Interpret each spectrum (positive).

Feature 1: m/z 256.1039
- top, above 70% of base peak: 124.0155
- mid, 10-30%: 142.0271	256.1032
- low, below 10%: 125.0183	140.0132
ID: No confident match or formula. RT 125 s.

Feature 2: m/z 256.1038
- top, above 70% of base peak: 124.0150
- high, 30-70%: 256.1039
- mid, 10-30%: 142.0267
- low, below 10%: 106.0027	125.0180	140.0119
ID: No confident match or formula. RT 135 s.

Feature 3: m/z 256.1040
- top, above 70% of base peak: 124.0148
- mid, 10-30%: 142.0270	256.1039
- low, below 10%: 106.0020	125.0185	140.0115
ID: Unknown. RT 136 s.

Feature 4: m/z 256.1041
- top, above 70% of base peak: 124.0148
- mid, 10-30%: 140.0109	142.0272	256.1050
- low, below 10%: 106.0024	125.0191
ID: Unassigned. RT 138 s.

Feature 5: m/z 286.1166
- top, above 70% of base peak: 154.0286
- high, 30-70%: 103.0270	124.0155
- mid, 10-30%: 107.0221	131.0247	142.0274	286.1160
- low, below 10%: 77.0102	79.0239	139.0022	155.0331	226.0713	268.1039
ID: Not annotated. RT 139 s.

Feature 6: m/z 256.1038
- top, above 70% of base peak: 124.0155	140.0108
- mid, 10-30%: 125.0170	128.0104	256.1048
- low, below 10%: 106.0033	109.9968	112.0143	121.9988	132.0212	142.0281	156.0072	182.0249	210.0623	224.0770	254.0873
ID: No confident match or formula. RT 141 s.

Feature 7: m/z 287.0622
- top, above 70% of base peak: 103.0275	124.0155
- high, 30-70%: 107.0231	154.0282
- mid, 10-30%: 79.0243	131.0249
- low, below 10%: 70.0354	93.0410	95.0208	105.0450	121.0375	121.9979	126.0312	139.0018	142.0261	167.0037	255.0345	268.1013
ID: Small ions: 107.0231 C5H3N2O+, 105.0450 C6H5N2+. RT 142 s.

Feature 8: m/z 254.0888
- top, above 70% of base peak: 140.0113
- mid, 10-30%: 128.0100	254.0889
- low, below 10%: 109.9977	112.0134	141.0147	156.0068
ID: No annotation. RT 148 s.

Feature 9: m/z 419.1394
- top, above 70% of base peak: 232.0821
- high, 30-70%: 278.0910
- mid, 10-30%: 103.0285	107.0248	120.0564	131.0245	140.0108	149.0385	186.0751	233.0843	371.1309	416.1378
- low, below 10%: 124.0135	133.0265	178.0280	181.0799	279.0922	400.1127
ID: No confident match or formula. RT 155 s.

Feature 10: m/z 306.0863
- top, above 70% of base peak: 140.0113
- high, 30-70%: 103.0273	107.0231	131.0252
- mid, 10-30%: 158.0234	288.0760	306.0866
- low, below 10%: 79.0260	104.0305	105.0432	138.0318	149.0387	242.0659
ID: Losses from the precursor: H2O to 288.0760. Small ions: 107.0231 C5H3N2O+. RT 158 s.

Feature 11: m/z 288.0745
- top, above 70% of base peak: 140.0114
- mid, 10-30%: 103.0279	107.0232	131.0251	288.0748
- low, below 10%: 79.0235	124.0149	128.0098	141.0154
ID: Ranked ion formulas (unconfirmed): C11H15ClN3O4+ 0.08; C10H15N3O5P+ 0.08. RT 158 s.

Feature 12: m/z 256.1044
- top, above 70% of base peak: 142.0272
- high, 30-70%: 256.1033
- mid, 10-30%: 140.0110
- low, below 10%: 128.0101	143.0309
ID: Unassigned. RT 162 s.

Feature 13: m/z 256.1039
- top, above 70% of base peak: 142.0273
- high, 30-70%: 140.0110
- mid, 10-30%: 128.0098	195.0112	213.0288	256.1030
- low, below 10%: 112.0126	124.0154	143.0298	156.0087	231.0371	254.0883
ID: Unassigned. RT 165 s.

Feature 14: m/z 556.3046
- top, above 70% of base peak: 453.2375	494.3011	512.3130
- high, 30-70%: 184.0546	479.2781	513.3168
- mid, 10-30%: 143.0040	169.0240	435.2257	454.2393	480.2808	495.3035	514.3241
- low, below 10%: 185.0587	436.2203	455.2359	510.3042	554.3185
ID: Losses from the precursor: CO2 to 512.3130. Small ions: 169.0240 C6H5N2O4+. RT 207 s.

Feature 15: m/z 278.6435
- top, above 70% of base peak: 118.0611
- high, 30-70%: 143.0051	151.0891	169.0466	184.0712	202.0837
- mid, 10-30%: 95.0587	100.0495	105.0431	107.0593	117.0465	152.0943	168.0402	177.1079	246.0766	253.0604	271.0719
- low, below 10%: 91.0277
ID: Unknown. RT 208 s.

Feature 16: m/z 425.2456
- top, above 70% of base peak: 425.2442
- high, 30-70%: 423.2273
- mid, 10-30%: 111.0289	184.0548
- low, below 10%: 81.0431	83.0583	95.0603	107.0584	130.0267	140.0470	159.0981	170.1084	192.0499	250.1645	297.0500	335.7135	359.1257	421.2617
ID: Small ions: 95.0603 C5H7N2+. RT 226 s.

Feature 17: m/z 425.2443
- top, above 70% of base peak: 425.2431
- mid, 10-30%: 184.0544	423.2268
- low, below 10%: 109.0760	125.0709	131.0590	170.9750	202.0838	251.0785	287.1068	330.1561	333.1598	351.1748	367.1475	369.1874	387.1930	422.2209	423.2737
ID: Tentative composition C25H33N2O4+. RT 229 s.

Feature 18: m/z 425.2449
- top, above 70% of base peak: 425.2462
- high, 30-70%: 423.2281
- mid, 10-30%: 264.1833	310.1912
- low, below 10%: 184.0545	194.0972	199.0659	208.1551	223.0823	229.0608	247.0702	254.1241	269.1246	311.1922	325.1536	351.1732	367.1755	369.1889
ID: No confident match or formula. RT 230 s.

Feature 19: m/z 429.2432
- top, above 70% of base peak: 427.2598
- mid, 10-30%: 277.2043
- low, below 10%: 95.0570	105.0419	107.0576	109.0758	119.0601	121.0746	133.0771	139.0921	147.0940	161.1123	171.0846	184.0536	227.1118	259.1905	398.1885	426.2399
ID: Small ions: 119.0601 C7H7N2+, 109.0758 C6H9N2+. RT 237 s.

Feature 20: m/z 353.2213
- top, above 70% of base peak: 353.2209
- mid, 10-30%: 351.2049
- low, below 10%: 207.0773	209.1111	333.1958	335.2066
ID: Tentative composition C20H30N2NaO2+. This scan alone may not settle the call. RT 241 s.

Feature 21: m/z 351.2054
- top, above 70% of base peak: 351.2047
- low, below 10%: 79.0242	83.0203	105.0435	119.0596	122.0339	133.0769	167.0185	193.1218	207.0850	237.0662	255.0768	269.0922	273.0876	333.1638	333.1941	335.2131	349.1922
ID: Losses from the precursor: H2O to 333.1941. Small ions: 119.0596 C7H7N2+. RT 243 s.

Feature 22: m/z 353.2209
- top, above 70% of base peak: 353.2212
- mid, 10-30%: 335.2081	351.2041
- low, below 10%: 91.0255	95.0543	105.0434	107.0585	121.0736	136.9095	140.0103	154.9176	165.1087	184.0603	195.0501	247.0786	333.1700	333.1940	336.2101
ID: Tentative composition C20H30N2NaO2+. This scan alone may not settle the call. RT 244 s.

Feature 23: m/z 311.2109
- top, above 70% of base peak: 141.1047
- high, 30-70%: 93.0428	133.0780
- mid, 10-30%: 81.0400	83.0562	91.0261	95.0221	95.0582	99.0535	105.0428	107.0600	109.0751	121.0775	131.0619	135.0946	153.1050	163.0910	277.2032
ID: Small ions: 107.0600 C6H7N2+. RT 246 s.

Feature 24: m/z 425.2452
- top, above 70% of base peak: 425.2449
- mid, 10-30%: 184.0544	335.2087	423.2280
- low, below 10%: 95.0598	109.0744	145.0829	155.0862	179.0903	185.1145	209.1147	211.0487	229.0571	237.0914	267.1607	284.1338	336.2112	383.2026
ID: Small ions: 155.0862 C12H11+, 95.0598 C5H7N2+. RT 248 s.

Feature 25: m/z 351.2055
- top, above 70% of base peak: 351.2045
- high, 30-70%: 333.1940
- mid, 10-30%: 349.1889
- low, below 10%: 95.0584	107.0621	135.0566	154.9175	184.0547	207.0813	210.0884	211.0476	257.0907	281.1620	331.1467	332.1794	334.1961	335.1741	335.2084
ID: Losses from the precursor: H2O to 333.1940. Ranked ion formulas (unconfirmed): C20H28N2NaO2+ 0.08. RT 251 s.

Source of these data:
Organism listed for the study: Several mushrooms species
Instrument: impact HD
Sample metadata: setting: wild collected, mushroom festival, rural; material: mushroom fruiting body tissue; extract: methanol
Dataset: Mount Pisgah Mushrooms 2019 Samples
Tags: Mushrooms, Mount Pisgah
